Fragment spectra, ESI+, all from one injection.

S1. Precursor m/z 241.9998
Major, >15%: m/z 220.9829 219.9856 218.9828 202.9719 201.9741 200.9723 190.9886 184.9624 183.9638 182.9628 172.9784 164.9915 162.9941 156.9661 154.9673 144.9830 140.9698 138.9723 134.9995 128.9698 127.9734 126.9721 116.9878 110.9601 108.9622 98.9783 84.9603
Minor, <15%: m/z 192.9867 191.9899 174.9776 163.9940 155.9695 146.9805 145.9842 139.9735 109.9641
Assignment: Reads as inorganic or metal-containing ion. RT 0.2 min.

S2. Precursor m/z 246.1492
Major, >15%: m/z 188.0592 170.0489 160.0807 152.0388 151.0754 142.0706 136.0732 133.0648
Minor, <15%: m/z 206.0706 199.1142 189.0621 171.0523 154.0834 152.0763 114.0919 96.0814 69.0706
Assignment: Not annotated. RT 1.3 min.

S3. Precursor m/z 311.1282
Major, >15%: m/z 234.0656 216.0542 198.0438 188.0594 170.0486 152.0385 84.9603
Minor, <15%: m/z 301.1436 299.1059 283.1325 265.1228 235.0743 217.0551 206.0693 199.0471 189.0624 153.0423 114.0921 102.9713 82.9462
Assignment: Reads as calcium adduct ion (CaC13H23N2O4+). RT 1.3 min.

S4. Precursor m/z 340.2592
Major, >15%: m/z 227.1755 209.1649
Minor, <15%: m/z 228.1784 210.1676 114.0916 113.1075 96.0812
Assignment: Fragments: 227.1755 C12H23N2O2+, 209.1649 C12H21N2O+. Ion formula probably C18H34N3O3+. RT 1.4 min.
Possible structures for C18H33N3O3 [M+H]+ (probability): 45% O=C1CCCCCNC(=O)CCCCCNC(=O)CCCCCN1; 55% other

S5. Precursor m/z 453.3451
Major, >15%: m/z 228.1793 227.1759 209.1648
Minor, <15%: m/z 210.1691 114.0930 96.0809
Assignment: Fragment formulas: 227.1759 C12H23N2O2+, 209.1648 C12H21N2O+. Ion formula probably C24H45N4O4+. RT 1.4 min.

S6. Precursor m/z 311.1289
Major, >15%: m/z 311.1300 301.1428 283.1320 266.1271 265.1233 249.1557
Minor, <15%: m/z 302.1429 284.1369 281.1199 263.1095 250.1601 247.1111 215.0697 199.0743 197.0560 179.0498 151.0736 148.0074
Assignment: Mass differences fit CH2O2 to 265.1233. Main product ions: 265.1233 C18H17O2+, 215.0697 C13H11O3+, 179.0498 C13H7O+. Ion formula probably C19H19O4+. RT 1.9 min.

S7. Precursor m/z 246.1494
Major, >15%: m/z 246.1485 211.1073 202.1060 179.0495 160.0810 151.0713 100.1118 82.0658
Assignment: Fragment formulas: 100.1118 C6H14N+, 82.0658 C5H8N+. Ion formula probably C15H20NO2+. Some main peaks are unassigned, so the spectrum may be mixed. RT 2.0 min.

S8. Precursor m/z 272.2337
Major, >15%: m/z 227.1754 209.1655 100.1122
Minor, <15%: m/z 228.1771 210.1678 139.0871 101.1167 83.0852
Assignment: Mass differences fit C2H7N to 227.1754. Tentative formulas, best first: C14H30N3O2+ (score 0.59, explains 75%). If right, neutral C14H29N3O2, [M+H]+. Assuming C14H30N3O2+: fragment formulas: 227.1754 C12H23N2O2+, 209.1655 C12H21N2O+, 100.1122 C6H14N+, 83.0852 C6H11+. RT 2.0 min.

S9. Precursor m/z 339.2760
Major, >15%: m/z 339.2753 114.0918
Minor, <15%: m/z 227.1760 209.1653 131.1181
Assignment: Assigned ions: 227.1760 C12H23N2O2+, 131.1181 C6H15N2O+, 114.0918 C6H12NO+. Ion formula probably C18H35N4O2+. RT 2.9 min.

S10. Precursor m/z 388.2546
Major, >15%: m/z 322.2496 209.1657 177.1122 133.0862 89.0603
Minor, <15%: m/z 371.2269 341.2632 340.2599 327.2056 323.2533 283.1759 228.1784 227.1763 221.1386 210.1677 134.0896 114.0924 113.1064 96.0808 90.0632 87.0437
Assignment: Peaks explained: 177.1122 C8H17O4+, 133.0862 C6H13O3+, 89.0603 C4H9O2+. Likely Octaethylene glycol, OCCOCCOCCOCCOCCOCCOCCOCCO (C16H34O9, [M+NH4]+). RT 3.0 min.
Possible structures for C16H34O9 [M+NH4]+ (probability): 90% Octaethylene glycol, OCCOCCOCCOCCOCCOCCOCCOCCO; 10% other

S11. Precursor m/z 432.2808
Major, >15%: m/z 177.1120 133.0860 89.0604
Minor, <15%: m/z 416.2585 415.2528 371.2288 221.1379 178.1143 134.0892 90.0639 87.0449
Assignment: Fragments: 177.1120 C8H17O4+, 133.0860 C6H13O3+, 89.0604 C4H9O2+. Likely Nonaethylene glycol, OCCOCCOCCOCCOCCOCCOCCOCCOCCO (C18H38O10, [M+NH4]+). RT 3.1 min.
Possible structures for C18H38O10 [M+NH4]+ (probability): 88% Nonaethylene glycol, OCCOCCOCCOCCOCCOCCOCCOCCOCCO; 12% other

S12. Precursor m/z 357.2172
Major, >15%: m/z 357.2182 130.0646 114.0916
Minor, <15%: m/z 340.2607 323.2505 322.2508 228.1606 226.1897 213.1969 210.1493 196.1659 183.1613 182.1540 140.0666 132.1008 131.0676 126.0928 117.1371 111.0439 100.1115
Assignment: Fragment formulas: 228.1606 C12H22NO3+, 210.1493 C12H20NO2+, 182.1540 C11H20NO+, 130.0646 C9H8N+, 114.0916 C6H12NO+, 100.1115 C6H14N+. Ion formula probably C21H29N2O3+. RT 3.2 min.

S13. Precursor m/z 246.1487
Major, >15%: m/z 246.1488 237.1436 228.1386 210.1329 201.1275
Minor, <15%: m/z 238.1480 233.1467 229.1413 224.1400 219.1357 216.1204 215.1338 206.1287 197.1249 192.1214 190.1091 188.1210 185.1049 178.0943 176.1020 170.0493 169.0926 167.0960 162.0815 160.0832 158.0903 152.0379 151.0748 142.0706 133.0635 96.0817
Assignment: Mass differences fit H2O to 228.1386, CH3NO to 201.1275. RT 3.4 min.

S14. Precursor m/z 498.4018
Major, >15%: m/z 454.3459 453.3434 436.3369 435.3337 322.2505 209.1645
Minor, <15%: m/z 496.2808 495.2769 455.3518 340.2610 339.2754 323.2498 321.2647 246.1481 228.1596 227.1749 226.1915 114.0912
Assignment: Mass differences fit C2H7N to 453.3434. RT 3.4 min.

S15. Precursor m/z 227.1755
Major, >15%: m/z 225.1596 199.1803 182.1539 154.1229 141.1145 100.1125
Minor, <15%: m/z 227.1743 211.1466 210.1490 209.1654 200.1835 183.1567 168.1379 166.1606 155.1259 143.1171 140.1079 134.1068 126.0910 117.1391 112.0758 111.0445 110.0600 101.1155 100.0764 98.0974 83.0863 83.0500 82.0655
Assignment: Mass differences fit CO to 199.1803, CH3NO to 182.1539. Peaks explained: 199.1803 C11H23N2O+, 182.1539 C11H20NO+, 154.1229 C9H16NO+, 100.1125 C6H14N+. Tentatively 1,8-diazacyclotetradecane-2,7-dione, O=C1CCCCC(=O)NCCCCCCN1 (C12H22N2O2, [M+H]+). RT 3.6 min.
Possible structures for C12H22N2O2 [M+H]+ (probability): 58% 1,8-diazacyclotetradecane-2,7-dione, O=C1CCCCC(=O)NCCCCCCN1; 42% other

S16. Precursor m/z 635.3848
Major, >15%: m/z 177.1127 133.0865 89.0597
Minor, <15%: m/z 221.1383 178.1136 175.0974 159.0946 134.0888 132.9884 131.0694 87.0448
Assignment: Assigned ions: 177.1127 C8H17O4+, 133.0865 C6H13O3+, 89.0597 C4H9O2+, 87.0448 C4H7O2+. Likely HO-PEG14-OH, OCCOCCOCCOCCOCCOCCOCCOCCOCCOCCOCCOCCOCCOCCO (C28H58O15, [M+H]+). RT 3.6 min.
Possible structures for C28H58O15 [M+H]+ (probability): 81% HO-PEG14-OH, OCCOCCOCCOCCOCCOCCOCCOCCOCCOCCOCCOCCOCCOCCO; 19% other

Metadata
Source given for the study: Marine Sediment
MS platform: impact
Sample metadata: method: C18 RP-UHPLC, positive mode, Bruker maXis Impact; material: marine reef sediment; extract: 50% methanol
Dataset: SEED Sediment Samples Dec 2018
Tags: Marine Sediment, Reef, Soil
